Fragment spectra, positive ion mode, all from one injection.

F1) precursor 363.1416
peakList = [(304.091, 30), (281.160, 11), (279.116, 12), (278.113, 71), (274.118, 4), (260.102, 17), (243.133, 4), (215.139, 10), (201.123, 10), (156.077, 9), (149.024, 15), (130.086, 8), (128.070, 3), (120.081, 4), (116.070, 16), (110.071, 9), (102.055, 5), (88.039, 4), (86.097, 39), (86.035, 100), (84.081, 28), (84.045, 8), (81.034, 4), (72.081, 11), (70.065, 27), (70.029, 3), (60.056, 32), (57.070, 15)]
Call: Small ions: 116.070 C5H10NO2+, 86.097 C5H12N+, 84.081 C5H10N+, 84.045 C4H6NO+, 72.081 C4H10N+, 70.065 C4H8N+, 57.070 C4H9+. Often a marker: 86.097 (leucine or isoleucine immonium), 84.081 (lysine or pipecolate immonium), 70.065 (proline immonium); isomers are possible. No confident formula. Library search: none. Observed at 0.6 min.

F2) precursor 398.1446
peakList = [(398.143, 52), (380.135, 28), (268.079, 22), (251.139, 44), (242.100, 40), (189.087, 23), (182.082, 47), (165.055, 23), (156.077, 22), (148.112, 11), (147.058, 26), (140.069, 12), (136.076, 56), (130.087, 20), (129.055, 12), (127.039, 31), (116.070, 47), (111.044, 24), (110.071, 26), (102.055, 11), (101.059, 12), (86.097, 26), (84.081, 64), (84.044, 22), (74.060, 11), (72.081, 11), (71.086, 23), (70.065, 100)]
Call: Losses from the precursor: H2O to 380.135. Small ions: 148.112 C10H14N+, 116.070 C5H10NO2+, 102.055 C4H8NO2+, 86.097 C5H12N+, 84.081 C5H10N+, 84.044 C4H6NO+, 74.060 C3H8NO+, 72.081 C4H10N+, 71.086 C5H11+, 70.065 C4H8N+. Often a marker: 86.097 (leucine or isoleucine immonium), 84.081 (lysine or pipecolate immonium), 84.044 (glutamate or glutamine fragment); isomers are possible. No confident formula. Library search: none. Observed at 0.6 min.

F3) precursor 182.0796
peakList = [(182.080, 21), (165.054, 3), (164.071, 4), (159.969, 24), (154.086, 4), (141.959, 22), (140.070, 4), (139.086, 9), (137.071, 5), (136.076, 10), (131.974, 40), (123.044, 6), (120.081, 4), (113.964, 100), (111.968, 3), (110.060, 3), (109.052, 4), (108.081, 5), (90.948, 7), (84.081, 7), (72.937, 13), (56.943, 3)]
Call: Losses from the precursor: CH2O2 to 136.076. Small ions: 108.081 C7H10N+, 84.081 C5H10N+. No confident formula. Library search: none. Observed at 0.6 min.

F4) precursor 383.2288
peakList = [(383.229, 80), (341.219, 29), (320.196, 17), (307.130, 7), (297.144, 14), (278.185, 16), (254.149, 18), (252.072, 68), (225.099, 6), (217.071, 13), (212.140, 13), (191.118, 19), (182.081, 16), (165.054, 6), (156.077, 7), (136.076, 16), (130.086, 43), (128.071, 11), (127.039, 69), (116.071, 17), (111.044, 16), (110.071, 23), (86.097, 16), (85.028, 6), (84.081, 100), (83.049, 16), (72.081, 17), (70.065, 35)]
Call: Losses from the precursor: C2H2O to 341.219. Small ions: 116.071 C5H10NO2+, 86.097 C5H12N+, 85.028 C4H5O2+, 84.081 C5H10N+, 72.081 C4H10N+, 70.065 C4H8N+. Often a marker: 86.097 (leucine or isoleucine immonium), 84.081 (lysine or pipecolate immonium), 70.065 (proline immonium); isomers are possible. No confident formula. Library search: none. Observed at 0.6 min.

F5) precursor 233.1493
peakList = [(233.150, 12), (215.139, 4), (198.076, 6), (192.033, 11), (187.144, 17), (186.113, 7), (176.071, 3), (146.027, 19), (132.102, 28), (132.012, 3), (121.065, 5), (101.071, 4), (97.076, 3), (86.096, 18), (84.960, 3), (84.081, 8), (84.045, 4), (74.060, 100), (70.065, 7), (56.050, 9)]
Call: Ion C10H21N2O4+, likely [M+H]+ of C10H20N2O4; structure open. Observed at 0.6 min.
Ranked candidates for C10H20N2O4 [M+H]+: Threonylleucine, CC(C)CC(NC(=O)C(N)C(C)O)C(=O)O, p=0.30; Thr-Ile, CCC(C)C(NC(=O)C(N)C(C)O)C(=O)O, p=0.10; something else, p=0.60
Peaks: 233.150 = C10H21N2O4+ precursor; 215.139 = C10H19N2O3+ loss of H2O; 187.144 = C9H19N2O2+ loss of CH2O2; 186.113 = C9H16NO3+ loss of CH5NO; 132.102 = C6H14NO2+ loss of C4H7NO2; 121.065 = C8H9O+ loss of C2H12N2O3; 101.071 = C4H9N2O+ loss of C6H12O3; 86.096 = C5H12N+ loss of C5H9NO4; 84.081 = C5H10N+ loss of C5H11NO4; 84.045 = C4H6NO+ loss of C6H15NO3; 74.060 = C3H8NO+ loss of C7H13NO3; 70.065 = C4H8N+ loss of C6H13NO4; 56.050 = C3H6N+ loss of C7H15NO4

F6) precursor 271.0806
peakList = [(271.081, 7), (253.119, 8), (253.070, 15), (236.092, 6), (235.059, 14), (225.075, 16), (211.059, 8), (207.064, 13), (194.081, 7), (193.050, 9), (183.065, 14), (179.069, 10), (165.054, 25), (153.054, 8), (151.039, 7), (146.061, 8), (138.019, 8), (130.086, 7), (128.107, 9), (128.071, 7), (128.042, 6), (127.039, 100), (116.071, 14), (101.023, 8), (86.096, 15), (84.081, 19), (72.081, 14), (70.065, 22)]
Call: Losses from the precursor: H2O to 253.070, 2 H2O to 235.059, CH2O2 to 225.075, CH2O2 + H2O to 207.064. Small ions: 116.071 C5H10NO2+, 101.023 C4H5O3+, 84.081 C5H10N+, 70.065 C4H8N+. Often a marker: 84.081 (lysine or pipecolate immonium), 70.065 (proline immonium); isomers are possible. No confident formula. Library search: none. Observed at 0.6 min.

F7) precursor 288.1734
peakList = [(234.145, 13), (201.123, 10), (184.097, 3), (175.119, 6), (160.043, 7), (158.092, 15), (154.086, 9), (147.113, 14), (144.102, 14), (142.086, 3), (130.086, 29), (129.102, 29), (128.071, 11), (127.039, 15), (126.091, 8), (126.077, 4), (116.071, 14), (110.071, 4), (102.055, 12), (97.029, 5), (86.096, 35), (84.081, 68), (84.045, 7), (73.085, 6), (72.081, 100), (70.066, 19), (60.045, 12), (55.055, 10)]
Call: Small ions: 116.071 C5H10NO2+, 102.055 C4H8NO2+, 86.096 C5H12N+, 84.081 C5H10N+, 84.045 C4H6NO+, 72.081 C4H10N+, 70.066 C4H8N+, 60.045 C2H6NO+, 55.055 C4H7+. Often a marker: 86.096 (leucine or isoleucine immonium), 84.081 (lysine or pipecolate immonium), 70.066 (proline immonium); isomers are possible. Ranked ion formulas (unconfirmed): C13H26N3O2S+ (score 0.10, explains 88%). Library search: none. Observed at 0.6 min.

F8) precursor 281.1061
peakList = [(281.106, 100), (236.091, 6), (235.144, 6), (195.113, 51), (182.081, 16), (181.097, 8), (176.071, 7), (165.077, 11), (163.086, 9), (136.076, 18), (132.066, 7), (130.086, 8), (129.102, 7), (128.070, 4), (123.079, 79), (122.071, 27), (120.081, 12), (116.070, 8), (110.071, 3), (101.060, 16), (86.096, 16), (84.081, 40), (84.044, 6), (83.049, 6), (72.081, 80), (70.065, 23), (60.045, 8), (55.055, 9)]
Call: [M+H]+ of C12H16N4O2S; best candidate, uncertain: Cc1ncc(Cn2c(C)c(CCO)sc2=O)c(N)n1. This scan alone may not settle the call. Observed at 0.6 min.
Ranked candidates for C12H16N4O2S [M+H]+: Cc1ncc(Cn2c(C)c(CCO)sc2=O)c(N)n1, p=0.59; something else, p=0.41
Peaks: 281.106 = C12H17N4O2S+ precursor; 195.113 = C10H15N2O2+ loss of C2H2N2S; 181.097 = C9H13N2O2+ loss of C3H4N2S; 176.071 = C10H10NO2+ loss of C2H7N3S; 165.077 = C7H9N4O+ loss of C5H8OS; 163.086 = C9H11N2O+ loss of C3H6N2OS; 136.076 = C8H10NO+ loss of C4H7N3OS; 130.086 = C6H12NO2+ loss of C6H5N3S; 129.102 = C6H13N2O+ loss of C6H4N2OS; 128.070 = C6H10NO2+ loss of C6H7N3S; 122.071 = C6H8N3+ loss of C6H9NO2S; 120.081 = C8H10N+ loss of C4H7N3O2S; 116.070 = C5H10NO2+ loss of C7H7N3S; 110.071 = C5H8N3+ loss of C7H9NO2S; 101.060 = C5H9O2+ loss of C7H8N4S; 86.096 = C5H12N+ loss of C7H5N3O2S; 84.081 = C5H10N+ loss of C7H7N3O2S; 84.044 = C4H6NO+ loss of C8H11N3OS; 83.049 = C5H7O+ loss of C7H10N4OS; 72.081 = C4H10N+; 70.065 = C4H8N+; 60.045 = C2H6NO+; 55.055 = C4H7+

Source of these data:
Organism: Mus musculus
Acquired on: Q Exactive
Study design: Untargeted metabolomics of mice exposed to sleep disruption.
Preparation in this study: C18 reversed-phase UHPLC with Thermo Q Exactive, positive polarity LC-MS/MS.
Strain: C57BL/6N
Method: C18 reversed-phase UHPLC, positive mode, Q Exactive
Treatment: sleep disruption (group not specified)
Title: ONR MouseStudy
